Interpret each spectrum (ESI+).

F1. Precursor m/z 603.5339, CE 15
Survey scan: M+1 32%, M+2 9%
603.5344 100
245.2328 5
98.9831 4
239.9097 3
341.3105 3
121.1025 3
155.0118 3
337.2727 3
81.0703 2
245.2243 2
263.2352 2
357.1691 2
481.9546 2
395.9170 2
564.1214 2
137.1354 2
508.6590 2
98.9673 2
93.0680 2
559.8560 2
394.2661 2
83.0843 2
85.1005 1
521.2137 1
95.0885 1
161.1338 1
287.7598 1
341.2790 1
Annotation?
No annotation. RT 11.8 min.

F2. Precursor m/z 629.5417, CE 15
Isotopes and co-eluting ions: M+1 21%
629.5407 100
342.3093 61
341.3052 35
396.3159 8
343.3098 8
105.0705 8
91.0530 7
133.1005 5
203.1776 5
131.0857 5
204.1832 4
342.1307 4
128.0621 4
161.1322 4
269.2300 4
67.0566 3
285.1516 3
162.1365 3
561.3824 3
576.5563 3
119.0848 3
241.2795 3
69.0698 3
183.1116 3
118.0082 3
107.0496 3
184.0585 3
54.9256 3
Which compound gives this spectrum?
Ion formula probably C41H71O4+. The selected precursor is its M+2 isotope peak. Confidence 0.52. RT 11.8 min.

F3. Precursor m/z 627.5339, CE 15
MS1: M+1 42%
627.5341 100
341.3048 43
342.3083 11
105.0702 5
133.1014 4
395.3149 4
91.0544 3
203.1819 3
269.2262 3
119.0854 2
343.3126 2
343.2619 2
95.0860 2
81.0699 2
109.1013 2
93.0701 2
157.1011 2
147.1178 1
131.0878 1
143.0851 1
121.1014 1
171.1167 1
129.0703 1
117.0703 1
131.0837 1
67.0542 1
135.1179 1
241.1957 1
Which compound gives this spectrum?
Ion formula probably C41H71O4+. RT 11.8 min.
Annotated peaks: 81.0699: C6H9+; 91.0544: C7H7+; 95.0860: C7H11+; 105.0702: C8H9+; 109.1013: C8H13+; 119.0854: C9H11+; 133.1014: C10H13+; 269.2262: C20H29+; 341.3048: C21H41O3+; 343.2619: C23H35O2+; 395.3149: C24H43O4+; 627.5341: C41H71O4+ (precursor)

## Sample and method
Acquired on: Waters SYNAPT G2-S
